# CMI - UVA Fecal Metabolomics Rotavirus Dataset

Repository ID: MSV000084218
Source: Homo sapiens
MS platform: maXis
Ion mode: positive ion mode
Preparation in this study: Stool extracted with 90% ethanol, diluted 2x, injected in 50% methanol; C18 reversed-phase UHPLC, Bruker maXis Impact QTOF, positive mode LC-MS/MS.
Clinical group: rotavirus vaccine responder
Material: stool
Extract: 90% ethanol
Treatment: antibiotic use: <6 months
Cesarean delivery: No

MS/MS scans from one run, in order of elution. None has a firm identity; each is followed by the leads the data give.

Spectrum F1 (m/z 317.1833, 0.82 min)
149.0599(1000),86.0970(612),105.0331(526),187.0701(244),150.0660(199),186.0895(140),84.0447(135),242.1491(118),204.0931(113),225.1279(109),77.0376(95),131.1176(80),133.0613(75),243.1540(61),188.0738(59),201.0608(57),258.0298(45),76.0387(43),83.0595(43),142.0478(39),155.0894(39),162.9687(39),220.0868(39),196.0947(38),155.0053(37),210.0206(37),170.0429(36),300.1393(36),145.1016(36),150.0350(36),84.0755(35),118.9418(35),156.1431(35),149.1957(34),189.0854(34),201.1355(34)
Ion formula probably C13H25N4O5+. The call may need more than this one scan.
Fragment ions: 242.1491 C11H20N3O3+ (loss of C2H5NO2); 149.0599 C9H9O2+; 133.0613 C4H9N2O3+; 131.1176 C6H15N2O+; 105.0331 C7H5O+; 86.0970 C5H12N+; 84.0447 C4H6NO+; 83.0595 C4H7N2+; 76.0387 C2H6NO2+

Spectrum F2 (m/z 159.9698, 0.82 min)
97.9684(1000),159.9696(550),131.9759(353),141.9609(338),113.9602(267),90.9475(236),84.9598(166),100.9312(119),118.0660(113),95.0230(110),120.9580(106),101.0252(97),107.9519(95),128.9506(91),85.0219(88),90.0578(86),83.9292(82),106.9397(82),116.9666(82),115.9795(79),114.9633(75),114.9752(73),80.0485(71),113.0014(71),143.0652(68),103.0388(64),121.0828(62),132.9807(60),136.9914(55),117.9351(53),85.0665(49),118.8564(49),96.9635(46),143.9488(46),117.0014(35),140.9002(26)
Reads as inorganic or metal-containing ion.

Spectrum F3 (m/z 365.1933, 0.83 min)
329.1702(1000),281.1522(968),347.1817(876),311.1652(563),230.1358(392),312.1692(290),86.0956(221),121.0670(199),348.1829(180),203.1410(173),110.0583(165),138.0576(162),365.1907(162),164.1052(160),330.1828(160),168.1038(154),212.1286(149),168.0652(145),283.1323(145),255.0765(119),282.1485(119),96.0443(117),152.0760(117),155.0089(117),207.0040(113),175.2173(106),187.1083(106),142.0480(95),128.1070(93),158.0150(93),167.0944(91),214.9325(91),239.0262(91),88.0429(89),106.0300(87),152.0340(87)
Ion formula probably C15H29N2O8+.

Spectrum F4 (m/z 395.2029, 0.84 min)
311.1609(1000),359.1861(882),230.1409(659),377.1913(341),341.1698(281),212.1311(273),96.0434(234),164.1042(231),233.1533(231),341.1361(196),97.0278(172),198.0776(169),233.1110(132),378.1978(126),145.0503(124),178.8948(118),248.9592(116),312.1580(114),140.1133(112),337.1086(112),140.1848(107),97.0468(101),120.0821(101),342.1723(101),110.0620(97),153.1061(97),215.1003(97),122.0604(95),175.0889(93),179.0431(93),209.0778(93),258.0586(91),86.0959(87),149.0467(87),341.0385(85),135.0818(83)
Losses from the precursor: H2O to 377.1913, 3 H2O to 341.1698. Low-mass fragments fit 122.0604 C7H8NO+, 86.0959 C5H12N+. Formula: undetermined. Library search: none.

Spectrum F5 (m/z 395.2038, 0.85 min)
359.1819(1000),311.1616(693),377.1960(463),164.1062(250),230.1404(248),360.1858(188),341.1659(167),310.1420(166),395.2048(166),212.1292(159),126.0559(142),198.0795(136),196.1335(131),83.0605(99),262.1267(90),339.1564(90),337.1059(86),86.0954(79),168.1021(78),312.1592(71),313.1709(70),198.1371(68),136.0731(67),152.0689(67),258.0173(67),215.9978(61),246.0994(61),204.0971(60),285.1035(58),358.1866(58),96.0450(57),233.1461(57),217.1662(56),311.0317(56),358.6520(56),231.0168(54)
Losses from the precursor: 2 H2O to 359.1819. Low-mass fragments fit 126.0559 C6H8NO2+, 96.0450 C5H6NO+, 83.0605 C4H7N2+. Formula: undetermined. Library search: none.

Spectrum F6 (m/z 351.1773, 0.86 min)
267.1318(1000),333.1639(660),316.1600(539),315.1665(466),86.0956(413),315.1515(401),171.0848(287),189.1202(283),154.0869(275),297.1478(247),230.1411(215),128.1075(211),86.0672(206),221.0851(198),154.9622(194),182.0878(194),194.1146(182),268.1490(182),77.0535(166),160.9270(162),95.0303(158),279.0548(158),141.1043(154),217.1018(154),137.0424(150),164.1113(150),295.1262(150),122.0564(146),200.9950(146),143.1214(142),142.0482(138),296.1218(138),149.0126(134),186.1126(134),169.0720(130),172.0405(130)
Ion formula probably C14H27N2O8+. A better scan would help confirm this.

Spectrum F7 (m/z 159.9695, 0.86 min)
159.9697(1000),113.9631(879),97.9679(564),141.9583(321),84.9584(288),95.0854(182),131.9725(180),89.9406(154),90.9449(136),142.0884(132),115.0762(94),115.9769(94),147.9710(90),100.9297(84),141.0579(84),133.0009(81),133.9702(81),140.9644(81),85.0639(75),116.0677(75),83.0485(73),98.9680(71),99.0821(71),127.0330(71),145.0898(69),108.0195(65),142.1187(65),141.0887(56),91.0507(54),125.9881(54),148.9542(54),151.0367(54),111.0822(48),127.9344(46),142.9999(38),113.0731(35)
Ion formula probably C4H2NO4S+. A better scan would help confirm this.

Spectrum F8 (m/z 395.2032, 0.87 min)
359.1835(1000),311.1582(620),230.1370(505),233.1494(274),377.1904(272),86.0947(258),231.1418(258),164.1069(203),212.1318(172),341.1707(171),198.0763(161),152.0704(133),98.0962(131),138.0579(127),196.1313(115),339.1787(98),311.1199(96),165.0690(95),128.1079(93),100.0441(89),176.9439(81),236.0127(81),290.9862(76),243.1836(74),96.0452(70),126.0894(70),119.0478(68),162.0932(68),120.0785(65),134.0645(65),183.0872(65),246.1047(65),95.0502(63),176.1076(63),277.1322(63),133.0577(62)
Ion formula probably C16H31N2O9+.
Fragment ions: 359.1835 C16H27N2O7+ (loss of 2 H2O); 341.1707 C16H25N2O6+ (loss of 3 H2O); 233.1494 C10H21N2O4+; 212.1318 C14H16N2+•; 198.0763 C9H12NO4+; 183.0872 C6H15O6+; 176.1076 C11H14NO+; 164.1069 C10H14NO+; 152.0704 C8H10NO2+; 128.1079 C7H14NO+; 98.0962 C6H12N+; 96.0452 C5H6NO+; 95.0502 C6H7O+

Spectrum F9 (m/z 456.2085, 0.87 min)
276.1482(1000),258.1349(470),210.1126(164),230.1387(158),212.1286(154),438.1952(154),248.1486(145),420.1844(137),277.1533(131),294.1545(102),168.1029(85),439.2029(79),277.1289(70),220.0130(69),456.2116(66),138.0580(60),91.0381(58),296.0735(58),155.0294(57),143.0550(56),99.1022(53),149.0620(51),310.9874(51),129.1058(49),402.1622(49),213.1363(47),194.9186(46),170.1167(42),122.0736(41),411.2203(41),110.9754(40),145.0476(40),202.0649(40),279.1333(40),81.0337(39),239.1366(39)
Composition C18H34NO12+; not identified further. A better scan would help confirm this.

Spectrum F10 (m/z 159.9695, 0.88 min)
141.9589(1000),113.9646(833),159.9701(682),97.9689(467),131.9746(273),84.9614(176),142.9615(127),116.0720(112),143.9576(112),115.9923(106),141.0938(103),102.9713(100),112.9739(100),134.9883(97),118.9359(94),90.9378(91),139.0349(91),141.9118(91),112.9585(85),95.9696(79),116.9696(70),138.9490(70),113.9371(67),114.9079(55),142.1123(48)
Reads as inorganic or metal-containing ion.

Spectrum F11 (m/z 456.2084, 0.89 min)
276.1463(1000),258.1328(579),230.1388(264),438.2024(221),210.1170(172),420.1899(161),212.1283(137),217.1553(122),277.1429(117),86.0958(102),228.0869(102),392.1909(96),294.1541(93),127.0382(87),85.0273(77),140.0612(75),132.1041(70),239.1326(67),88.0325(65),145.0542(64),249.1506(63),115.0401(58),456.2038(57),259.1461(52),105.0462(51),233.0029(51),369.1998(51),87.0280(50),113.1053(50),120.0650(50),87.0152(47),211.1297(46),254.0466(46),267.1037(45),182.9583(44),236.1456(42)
C18H34NO12+; most likely C18H33NO12 as [M+H]+. No structure assigned.

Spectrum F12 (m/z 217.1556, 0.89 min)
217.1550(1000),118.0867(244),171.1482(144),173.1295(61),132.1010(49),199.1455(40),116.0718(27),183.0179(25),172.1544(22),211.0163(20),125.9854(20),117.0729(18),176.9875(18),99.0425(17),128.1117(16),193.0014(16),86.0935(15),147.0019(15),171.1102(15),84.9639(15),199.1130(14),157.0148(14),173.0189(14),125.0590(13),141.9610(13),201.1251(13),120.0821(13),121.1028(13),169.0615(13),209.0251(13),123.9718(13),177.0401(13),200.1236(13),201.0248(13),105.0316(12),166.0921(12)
C10H21N2O3+; most likely C10H20N2O3 as [M+H]+. No structure assigned. Likely class: Carboxylic acids and derivatives.
Fragment ions: 217.1550 precursor; 173.1295 C8H17N2O2+ (loss of C2H4O); 125.0590 C7H9O2+ (loss of C3H12N2O); 118.0867 C5H12NO2+ (loss of C5H9NO)

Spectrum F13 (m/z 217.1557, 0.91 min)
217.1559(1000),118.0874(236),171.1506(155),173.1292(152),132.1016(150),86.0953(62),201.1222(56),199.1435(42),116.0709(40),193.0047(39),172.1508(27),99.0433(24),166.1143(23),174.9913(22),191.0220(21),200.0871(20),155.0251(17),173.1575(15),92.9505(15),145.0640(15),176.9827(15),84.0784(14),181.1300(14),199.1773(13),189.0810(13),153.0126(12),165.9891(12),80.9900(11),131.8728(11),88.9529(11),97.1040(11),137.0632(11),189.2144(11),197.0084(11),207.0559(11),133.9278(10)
Ion formula probably C10H21N2O3+. A better scan would help confirm this.

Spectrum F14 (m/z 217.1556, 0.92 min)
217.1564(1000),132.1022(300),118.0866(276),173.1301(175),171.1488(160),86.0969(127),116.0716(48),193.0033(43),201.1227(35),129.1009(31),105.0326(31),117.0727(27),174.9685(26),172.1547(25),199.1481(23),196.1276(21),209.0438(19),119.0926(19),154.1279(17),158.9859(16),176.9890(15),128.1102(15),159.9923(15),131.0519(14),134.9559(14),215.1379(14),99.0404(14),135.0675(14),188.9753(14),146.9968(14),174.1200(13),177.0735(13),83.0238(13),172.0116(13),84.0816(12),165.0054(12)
C10H21N2O3+; most likely C10H20N2O3 as [M+H]+. No structure assigned. A better scan would help confirm this.
Fragment ions: 217.1564 precursor; 201.1227 C9H17N2O3+ (loss of CH4); 171.1488 C9H19N2O+ (loss of CH2O2); 132.1022 C6H14NO2+ (loss of C4H7NO); 118.0866 C5H12NO2+ (loss of C5H9NO); 116.0716 C5H10NO2+; 86.0969 C5H12N+; 84.0816 C5H10N+; 83.0238 C3H3N2O+

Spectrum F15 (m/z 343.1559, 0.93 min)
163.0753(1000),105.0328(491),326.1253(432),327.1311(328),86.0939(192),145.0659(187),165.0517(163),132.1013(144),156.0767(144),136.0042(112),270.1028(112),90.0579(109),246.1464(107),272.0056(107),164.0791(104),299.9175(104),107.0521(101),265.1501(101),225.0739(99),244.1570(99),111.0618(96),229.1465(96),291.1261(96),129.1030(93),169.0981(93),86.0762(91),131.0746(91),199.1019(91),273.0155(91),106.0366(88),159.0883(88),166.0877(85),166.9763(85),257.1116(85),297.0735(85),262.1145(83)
Composition C20H23O5+; not identified further. A better scan would help confirm this.

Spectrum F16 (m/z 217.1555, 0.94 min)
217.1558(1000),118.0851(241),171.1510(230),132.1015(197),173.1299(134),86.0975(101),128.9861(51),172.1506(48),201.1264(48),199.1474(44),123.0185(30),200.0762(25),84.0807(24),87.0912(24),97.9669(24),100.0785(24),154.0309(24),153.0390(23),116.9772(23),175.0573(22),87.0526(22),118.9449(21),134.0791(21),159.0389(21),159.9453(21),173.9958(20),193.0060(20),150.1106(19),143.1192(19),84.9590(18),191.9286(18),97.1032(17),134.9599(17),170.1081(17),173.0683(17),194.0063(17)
Composition C10H21N2O3+; not identified further. A better scan would help confirm this.
